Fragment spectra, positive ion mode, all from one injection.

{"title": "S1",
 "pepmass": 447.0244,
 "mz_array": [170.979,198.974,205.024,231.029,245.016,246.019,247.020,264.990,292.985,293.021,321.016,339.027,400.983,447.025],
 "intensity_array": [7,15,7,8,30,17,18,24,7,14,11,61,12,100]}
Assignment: Neutral losses: C2H6O to 400.983. Candidate ion formulas, none certain: C11H12N4NaO14+ (score 0.11, explains 92%). Observed at 544 s.

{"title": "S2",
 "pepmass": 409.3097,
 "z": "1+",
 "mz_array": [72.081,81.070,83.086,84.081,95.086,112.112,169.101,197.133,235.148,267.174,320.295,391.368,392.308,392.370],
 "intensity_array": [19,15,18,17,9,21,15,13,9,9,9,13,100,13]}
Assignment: Low-mass fragments fit 112.112 C7H14N+, 83.086 C6H11+, 72.081 C4H10N+. Candidate ion formulas, none certain: C20H45N2O4S+ (score 0.09, explains 79%). Observed at 554 s.

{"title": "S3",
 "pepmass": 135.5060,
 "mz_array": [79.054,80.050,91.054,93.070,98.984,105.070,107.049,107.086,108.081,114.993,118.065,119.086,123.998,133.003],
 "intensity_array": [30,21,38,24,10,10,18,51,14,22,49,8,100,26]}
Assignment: Unknown. Observed at 553 s.

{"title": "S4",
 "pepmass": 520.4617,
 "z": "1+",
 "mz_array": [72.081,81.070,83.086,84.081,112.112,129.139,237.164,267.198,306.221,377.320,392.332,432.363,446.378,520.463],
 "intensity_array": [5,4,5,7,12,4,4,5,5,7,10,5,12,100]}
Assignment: Low-mass fragments fit 112.112 C7H14N+, 84.081 C5H10N+, 83.086 C6H11+. Possible markers: 84.081 (lysine or pipecolate immonium). Candidate ion formulas, none certain: C35H58N3+ (score 0.09, explains 96%). Observed at 549 s.

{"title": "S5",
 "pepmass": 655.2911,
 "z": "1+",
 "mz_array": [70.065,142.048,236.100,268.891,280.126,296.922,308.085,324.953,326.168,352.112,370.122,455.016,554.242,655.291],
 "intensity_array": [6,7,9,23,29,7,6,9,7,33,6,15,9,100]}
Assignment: Low-mass fragments fit 70.065 C4H8N+. Possible markers: 70.065 (proline immonium). Observed at 530 s.

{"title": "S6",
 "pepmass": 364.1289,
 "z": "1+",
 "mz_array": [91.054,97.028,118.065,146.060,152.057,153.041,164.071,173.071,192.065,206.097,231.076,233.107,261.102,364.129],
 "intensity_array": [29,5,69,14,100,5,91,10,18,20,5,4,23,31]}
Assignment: Ion formula C20H18N3O4+; adduct and structure open. Observed at 526 s.

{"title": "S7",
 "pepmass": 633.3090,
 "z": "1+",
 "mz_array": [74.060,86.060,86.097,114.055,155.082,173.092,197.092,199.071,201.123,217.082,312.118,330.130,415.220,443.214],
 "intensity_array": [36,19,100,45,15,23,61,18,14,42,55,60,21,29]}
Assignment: Low-mass fragments fit 114.055 C5H8NO2+, 86.097 C5H12N+, 74.060 C3H8NO+. Possible markers: 86.097 (leucine or isoleucine immonium). Observed at 531 s.

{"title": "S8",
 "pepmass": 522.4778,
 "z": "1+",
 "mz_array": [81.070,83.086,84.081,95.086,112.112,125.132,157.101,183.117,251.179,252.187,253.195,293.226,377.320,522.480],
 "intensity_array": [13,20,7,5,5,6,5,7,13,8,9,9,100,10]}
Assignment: Low-mass fragments fit 84.081 C5H10N+, 83.086 C6H11+, 81.070 C6H9+. Candidate ion formulas, none certain: C35H60N3+ (score 0.12, explains 94%). Observed at 557 s.

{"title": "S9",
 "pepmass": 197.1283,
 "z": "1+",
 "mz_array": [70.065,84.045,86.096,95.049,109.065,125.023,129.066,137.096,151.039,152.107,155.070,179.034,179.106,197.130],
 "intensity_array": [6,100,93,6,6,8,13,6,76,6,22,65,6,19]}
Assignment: Neutral losses: C5H8 to 129.066. Best ion formula, uncertain: C10H17N2O2+. May be an in-source fragment. Observed at 522 s.

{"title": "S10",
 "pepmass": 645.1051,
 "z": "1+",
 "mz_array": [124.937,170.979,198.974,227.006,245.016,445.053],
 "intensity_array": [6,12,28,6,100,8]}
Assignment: Candidate ion formulas, none certain: C24H25N2O19+ (score 0.12, explains 91%). Observed at 550 s.

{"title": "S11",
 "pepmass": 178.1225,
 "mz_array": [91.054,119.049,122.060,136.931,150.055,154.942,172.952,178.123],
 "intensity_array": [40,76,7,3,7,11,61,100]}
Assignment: Neutral losses: C3H9N to 119.049. Best ion formula, uncertain: C11H16NO+. Observed at 558 s.
Chance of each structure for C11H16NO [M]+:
- trimethyl(phenacyl)azanium, C[N+](C)(C)CC(=O)c1ccccc1: 10%
- (2-formylphenyl)methyl-trimethylazanium, C[N+](C)(C)Cc1ccccc1C=O: 8%
- [(E)-2-(4-hydroxyphenyl)ethenyl]-trimethylazanium, C[N+](C)(C)C=Cc1ccc(O)cc1: 8%
- trimethyl-(4-methylbenzoyl)azanium, Cc1ccc(C(=O)[N+](C)(C)C)cc1: 4%
- something else: 70%

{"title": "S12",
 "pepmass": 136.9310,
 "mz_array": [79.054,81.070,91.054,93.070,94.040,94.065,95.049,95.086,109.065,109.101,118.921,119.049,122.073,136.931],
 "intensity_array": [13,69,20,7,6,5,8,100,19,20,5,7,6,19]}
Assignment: Unassigned. Observed at 532 s.

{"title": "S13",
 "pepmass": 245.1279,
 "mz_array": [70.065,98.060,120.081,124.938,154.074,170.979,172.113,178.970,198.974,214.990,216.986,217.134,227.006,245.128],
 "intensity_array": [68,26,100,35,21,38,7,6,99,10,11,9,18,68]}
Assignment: C14H17N2O2+; most likely C14H16N2O2 as [M+H]+. No structure assigned. Likely class: Carboxylic acids and derivatives. Observed at 534 s.
Chance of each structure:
- cyclo(L-Phe-D-Pro), O=C1NC(Cc2ccccc2)C(=O)N2CCCC12 as [M+H]+: 33%
- Prolylyphenylalanine, O=C(O)C(Cc1ccccc1)NC(=O)C1CCCN1 as [M+H-H2O]+: 5%
- something else: 62%

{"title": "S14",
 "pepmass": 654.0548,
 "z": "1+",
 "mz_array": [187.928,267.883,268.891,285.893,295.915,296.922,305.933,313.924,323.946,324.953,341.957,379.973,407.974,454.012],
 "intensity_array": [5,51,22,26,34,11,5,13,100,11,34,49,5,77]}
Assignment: Reads as inorganic or metal-containing ion. Observed at 539 s.

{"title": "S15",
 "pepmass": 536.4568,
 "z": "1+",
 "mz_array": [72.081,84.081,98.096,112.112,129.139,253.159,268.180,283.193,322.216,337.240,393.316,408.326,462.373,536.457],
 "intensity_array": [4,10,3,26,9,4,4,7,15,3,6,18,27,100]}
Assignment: Best ion formula, uncertain: C35H58N3O+. Observed at 544 s.

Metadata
Organism or sample type: Ampelomyces
Mass spectrometer: Q Exactive
Extract: methanol-water (1:1)
Time: 1 month
Method: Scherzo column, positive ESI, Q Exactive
Material: fungal Mycelia
Title: Tomato Endophyte Positive Mode
